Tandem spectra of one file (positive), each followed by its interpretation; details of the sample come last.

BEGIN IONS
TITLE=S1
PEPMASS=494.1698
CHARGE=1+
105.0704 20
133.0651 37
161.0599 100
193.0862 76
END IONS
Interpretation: Likely formula C20H28O11S ([M+NH4]+, ion C20H32NO11S+). Another ion of the same compound would help confirm this. RT = 1.5 min.
Peak assignments: 105.0704 C8H9+; 133.0651 C9H9O+; 161.0599 C10H9O2+; 193.0862 C11H13O3+

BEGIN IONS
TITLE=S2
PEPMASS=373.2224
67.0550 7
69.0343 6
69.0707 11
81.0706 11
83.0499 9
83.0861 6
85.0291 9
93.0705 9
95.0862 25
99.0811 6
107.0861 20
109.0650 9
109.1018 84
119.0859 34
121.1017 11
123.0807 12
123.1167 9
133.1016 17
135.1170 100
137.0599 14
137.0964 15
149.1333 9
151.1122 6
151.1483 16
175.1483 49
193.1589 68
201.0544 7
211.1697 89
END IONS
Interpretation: Likely formula C19H32O7 ([M+H]+, ion C19H33O7+). Likely class: Fatty Acyls. RT = 1.8 min.
Chance of each structure for C19H32O7 [M+H]+: CC1=CC(=O)CC(C)(C)C1CCC(C)OC1OC(CO)C(O)C(O)C1O (12%); something else (88%)
Peak assignments: 67.0550 C5H7+; 69.0343 C4H5O+; 69.0707 C5H9+; 81.0706 C6H9+; 83.0499 C5H7O+; 83.0861 C6H11+; 85.0291 C4H5O2+; 93.0705 C7H9+; 95.0862 C7H11+; 99.0811 C6H11O+; 107.0861 C8H11+; 109.0650 C7H9O+; 109.1018 C8H13+; 119.0859 C9H11+; 121.1017 C9H13+; 123.0807 C8H11O+; 123.1167 C9H15+; 133.1016 C10H13+; 135.1170 C10H15+; 137.0599 C8H9O2+; 137.0964 C9H13O+; 149.1333 C11H17+; 151.1122 C10H15O+; 151.1483 C11H19+; 175.1483 C13H19+; 193.1589 C13H21O+; 201.0544 C12H9O3+; 211.1697 C13H23O2+

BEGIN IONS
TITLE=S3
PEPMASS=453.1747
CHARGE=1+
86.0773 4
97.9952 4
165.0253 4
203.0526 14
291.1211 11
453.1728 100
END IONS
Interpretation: Composition C20H30NaO10+; not identified further. This scan alone may not settle the call. RT = 1.8 min.
Chance of each structure for C20H30O10 [M+Na]+: CC=C1C(OC2OC(CO)C(O)C(O)C2O)OC=C(C(C)=O)C1CC(=O)OCCC (10%); CC(C=CC(=O)O)=CC=CCC(OC1OC(CO)C(O)C(O)C1O)C(C)CC(=O)O (5%); CC=C1C(OC2OC(CO)C(O)C(O)C2O)CC=C(C(=O)OC)C1(C)CC(=O)OC (5%); something else (80%)
Peak assignments: 203.0526 C6H12NaO6+; 291.1211 C14H20NaO5+; 453.1728 C20H30NaO10+ (precursor)

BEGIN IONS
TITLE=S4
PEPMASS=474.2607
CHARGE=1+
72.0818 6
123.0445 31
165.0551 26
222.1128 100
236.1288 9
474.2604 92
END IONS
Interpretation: [M+H]+ of C25H35N3O6, probably Di-dihydrocaffeoyl spermidine, O=C(CCc1ccc(O)c(O)c1)NCCCCNCCCNC(=O)CCc1ccc(O)c(O)c1. Likely class: Phenols. RT = 1.5 min.
Chance of each structure for C25H35N3O6 [M+H]+: Di-dihydrocaffeoyl spermidine, O=C(CCc1ccc(O)c(O)c1)NCCCCNCCCNC(=O)CCc1ccc(O)c(O)c1 (82%); NCCCCN(CCCNC(=O)CCc1ccc(O)c(O)c1)C(=O)CCc1ccc(O)c(O)c1 (6%); NCCCNCCCCN(C(=O)CCc1ccc(O)c(O)c1)C(=O)CCc1ccc(O)c(O)c1 (3%); NCCCN(CCCCNC(=O)CCc1ccc(O)c(O)c1)C(=O)CCc1ccc(O)c(O)c1 (3%); something else (6%)
Peak assignments: 72.0818 C4H10N+; 123.0445 C7H7O2+; 165.0551 C9H9O3+; 222.1128 C12H16NO3+; 236.1288 C13H18NO3+; 474.2604 C25H36N3O6+ (precursor)

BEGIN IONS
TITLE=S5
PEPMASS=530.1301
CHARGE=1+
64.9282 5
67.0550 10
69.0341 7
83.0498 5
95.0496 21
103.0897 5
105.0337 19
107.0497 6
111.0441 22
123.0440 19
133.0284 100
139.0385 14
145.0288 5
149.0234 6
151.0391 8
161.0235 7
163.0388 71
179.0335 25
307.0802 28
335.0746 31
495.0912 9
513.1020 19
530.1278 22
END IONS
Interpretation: By mass alone: 107.0497 C7H7O+, 83.0498 C5H7O+, 69.0341 C4H5O+, 67.0550 C5H7+. Ranked ion formulas (unconfirmed): C17H30N3O12P2+ (100% of fragment height); C25H24NO12+ (100% of fragment height). RT = 1.7 min

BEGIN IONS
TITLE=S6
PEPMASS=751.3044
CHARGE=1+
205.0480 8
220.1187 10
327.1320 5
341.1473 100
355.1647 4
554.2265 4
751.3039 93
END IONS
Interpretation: Ranked ion formulas (unconfirmed): C40H51N2O8S2+ (77% of fragment height). RT = 1.6 min

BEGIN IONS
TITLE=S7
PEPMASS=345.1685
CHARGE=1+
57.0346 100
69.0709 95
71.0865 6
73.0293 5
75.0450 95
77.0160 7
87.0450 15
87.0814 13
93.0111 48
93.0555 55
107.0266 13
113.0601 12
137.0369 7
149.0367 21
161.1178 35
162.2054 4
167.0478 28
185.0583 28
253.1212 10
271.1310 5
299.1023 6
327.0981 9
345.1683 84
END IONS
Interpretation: By mass alone: 93.0555 C3H9O3+, 87.0814 C5H11O+, 87.0450 C4H7O2+, 75.0450 C3H7O2+, 71.0865 C5H11+, 69.0709 C5H9+, 57.0346 C3H5O+. RT = 1.7 min

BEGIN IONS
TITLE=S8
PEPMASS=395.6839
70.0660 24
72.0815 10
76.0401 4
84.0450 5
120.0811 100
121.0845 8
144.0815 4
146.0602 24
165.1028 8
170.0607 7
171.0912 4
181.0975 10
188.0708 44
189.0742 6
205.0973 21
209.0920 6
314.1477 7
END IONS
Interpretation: By mass alone: 120.0811 C8H10N+, 72.0815 C4H10N+, 70.0660 C4H8N+. Commonly read as 120.0811 (phenylalanine immonium), 70.0660 (proline immonium), though other structures fit. RT = 1.8 min

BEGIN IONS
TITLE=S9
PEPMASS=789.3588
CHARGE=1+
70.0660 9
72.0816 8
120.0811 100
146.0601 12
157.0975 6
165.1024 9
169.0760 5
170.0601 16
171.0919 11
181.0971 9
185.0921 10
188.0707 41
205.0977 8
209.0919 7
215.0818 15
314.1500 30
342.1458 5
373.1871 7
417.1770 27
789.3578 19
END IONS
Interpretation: By mass alone: 171.0919 C11H11N2+, 120.0811 C8H10N+, 72.0816 C4H10N+, 70.0660 C4H8N+. Commonly read as 120.0811 (phenylalanine immonium), though other structures fit. RT = 1.8 min

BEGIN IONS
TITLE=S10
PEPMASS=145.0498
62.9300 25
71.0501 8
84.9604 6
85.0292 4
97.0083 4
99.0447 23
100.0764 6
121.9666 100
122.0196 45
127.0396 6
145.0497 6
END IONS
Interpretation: Composition C6H9O4+; not identified further. Much of the strong signal is not assigned to this ion. RT = 1.8 min

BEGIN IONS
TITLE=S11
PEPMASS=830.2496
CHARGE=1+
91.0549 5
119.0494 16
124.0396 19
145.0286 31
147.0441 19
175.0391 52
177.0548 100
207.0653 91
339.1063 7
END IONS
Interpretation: Best ion formula, uncertain: C39H44NO19+. RT = 1.5 min.
Peak assignments: 91.0549 C7H7+; 119.0494 C8H7O+; 124.0396 C6H6NO2+; 145.0286 C9H5O2+; 147.0441 C9H7O2+; 175.0391 C10H7O3+; 177.0548 C10H9O3+; 207.0653 C11H11O4+; 339.1063 C16H19O8+

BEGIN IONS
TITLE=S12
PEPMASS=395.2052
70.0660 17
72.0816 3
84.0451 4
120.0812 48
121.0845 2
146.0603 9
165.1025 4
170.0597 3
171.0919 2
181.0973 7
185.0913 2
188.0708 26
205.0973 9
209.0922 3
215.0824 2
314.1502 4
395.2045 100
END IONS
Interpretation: By mass alone: 120.0812 C8H10N+, 84.0451 C4H6NO+, 72.0816 C4H10N+, 70.0660 C4H8N+. Commonly read as 120.0812 (phenylalanine immonium), 70.0660 (proline immonium), though other structures fit. RT = 1.8 min

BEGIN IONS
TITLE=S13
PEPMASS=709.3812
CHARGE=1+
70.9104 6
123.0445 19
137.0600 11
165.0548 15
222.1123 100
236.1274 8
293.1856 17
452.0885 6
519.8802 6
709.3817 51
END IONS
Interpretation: Likely formula C38H52N4O9 ([M+H]+, ion C38H53N4O9+). RT = 1.6 min.
Peak assignments: 123.0445 C7H7O2+; 137.0600 C8H9O2+; 165.0548 C9H9O3+; 222.1123 C12H16NO3+; 293.1856 C16H25N2O3+; 709.3817 C38H53N4O9+ (precursor)

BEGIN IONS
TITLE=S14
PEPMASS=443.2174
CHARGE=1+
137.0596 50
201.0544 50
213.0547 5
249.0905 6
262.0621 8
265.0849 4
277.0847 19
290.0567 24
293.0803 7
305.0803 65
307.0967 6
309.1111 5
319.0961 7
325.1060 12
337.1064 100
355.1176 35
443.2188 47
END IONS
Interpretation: Best ion formula, uncertain: C24H31N2O6+. RT = 1.5 min

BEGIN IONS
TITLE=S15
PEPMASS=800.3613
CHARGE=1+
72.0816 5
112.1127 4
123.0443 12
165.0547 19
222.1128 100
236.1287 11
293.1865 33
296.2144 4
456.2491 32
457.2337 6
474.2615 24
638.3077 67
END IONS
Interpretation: Likely formula C40H53N3O14 ([M+H]+, ion C40H54N3O14+). Likely class: Phenols. RT = 1.5 min.
Peak assignments: 72.0816 C4H10N+; 112.1127 C7H14N+; 123.0443 C7H7O2+; 165.0547 C9H9O3+; 222.1128 C12H16NO3+; 236.1287 C13H18NO3+; 293.1865 C16H25N2O3+; 456.2491 C25H34N3O5+; 457.2337 C25H33N2O6+; 474.2615 C25H36N3O6+; 638.3077 C34H44N3O9+

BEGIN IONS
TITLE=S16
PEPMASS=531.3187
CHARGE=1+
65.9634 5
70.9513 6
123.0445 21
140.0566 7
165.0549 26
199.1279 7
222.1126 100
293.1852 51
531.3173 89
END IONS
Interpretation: [M+H]+ of C28H42N4O6, probably Kukoamine A, O=C(CCc1ccc(O)c(O)c1)NCCCNCCCCNCCCNC(=O)CCc1ccc(O)c(O)c1. Likely class: Phenols. RT = 1.7 min.
Chance of each structure for C28H42N4O6 [M+H]+: Kukoamine A, O=C(CCc1ccc(O)c(O)c1)NCCCNCCCCNCCCNC(=O)CCc1ccc(O)c(O)c1 (81%); Kukoamine B, NCCCN(CCCCNCCCNC(=O)CCc1ccc(O)c(O)c1)C(=O)CCc1ccc(O)c(O)c1 (14%); something else (5%)
Peak assignments: 123.0445 C7H7O2+; 140.0566 C3H10NO5+; 165.0549 C9H9O3+; 222.1126 C12H16NO3+; 293.1852 C16H25N2O3+; 531.3173 C28H43N4O6+ (precursor)

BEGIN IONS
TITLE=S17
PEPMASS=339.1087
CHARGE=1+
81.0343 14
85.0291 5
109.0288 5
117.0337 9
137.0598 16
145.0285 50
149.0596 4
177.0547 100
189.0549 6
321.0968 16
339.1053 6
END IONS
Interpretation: [M+H-H2O]+ of C16H20O9; a weak lead is HY-N2723, COc1cc(C=CC(=O)OCC2OC(O)C(O)C(O)C2O)ccc1O or something close to it. Likely class: Cinnamic acids and derivatives. RT = 1.7 min.
Chance of each structure for C16H20O9 [M+H-H2O]+: HY-N2723, COc1cc(C=CC(=O)OCC2OC(O)C(O)C(O)C2O)ccc1O (19%); Feruloyl Hexoside, COc1cc(C=CC(=O)OC2OC(CO)C(O)C(O)C2O)ccc1O (14%); something else (67%)
Peak assignments: 81.0343 C5H5O+; 85.0291 C4H5O2+; 109.0288 C6H5O2+; 117.0337 C8H5O+; 137.0598 C8H9O2+; 145.0285 C9H5O2+; 149.0596 C9H9O2+; 177.0547 C10H9O3+; 189.0549 C11H9O3+; 321.0968 C16H17O7+ (H2O lost); 339.1053 C16H19O8+ (precursor)

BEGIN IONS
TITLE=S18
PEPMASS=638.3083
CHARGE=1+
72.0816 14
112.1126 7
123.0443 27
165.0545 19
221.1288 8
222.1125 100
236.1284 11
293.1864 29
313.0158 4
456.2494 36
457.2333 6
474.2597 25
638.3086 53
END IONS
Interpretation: Tentatively O=C(CCc1ccc(O)c(O)c1)NCCCCN(CCCNC(=O)CCc1ccc(O)c(O)c1)C(=O)CCc1ccc(O)c(O)c1 (C34H43N3O9, [M+H]+). Likely class: Phenols. RT = 1.7 min.
Chance of each structure for C34H43N3O9 [M+H]+: O=C(CCc1ccc(O)c(O)c1)NCCCCN(CCCNC(=O)CCc1ccc(O)c(O)c1)C(=O)CCc1ccc(O)c(O)c1 (56%); O=C(CCc1ccc(O)c(O)c1)NCCCNCCCCN(C(=O)CCc1ccc(O)c(O)c1)C(=O)CCc1ccc(O)c(O)c1 (in silico) (3%); something else (41%)
Peak assignments: 72.0816 C4H10N+; 112.1126 C7H14N+; 123.0443 C7H7O2+; 165.0545 C9H9O3+; 221.1288 C12H17N2O2+; 222.1125 C12H16NO3+; 236.1284 C13H18NO3+; 293.1864 C16H25N2O3+; 456.2494 C25H34N3O5+; 457.2333 C25H33N2O6+; 474.2597 C25H36N3O6+; 638.3086 C34H44N3O9+ (precursor)

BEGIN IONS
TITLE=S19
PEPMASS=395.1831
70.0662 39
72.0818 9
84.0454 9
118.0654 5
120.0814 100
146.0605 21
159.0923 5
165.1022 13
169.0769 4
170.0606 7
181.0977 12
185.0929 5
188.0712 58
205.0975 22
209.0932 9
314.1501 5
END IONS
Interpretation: By mass alone: 120.0814 C8H10N+, 84.0454 C4H6NO+, 72.0818 C4H10N+, 70.0662 C4H8N+. Commonly read as 120.0814 (phenylalanine immonium), 70.0662 (proline immonium), though other structures fit. RT = 1.8 min

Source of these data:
Sample origin: Solanum tuberosum
Mass spectrometer: Orbitrap
Extract: methanol with 1% acetic acid
Material: tuber skin (periderm)
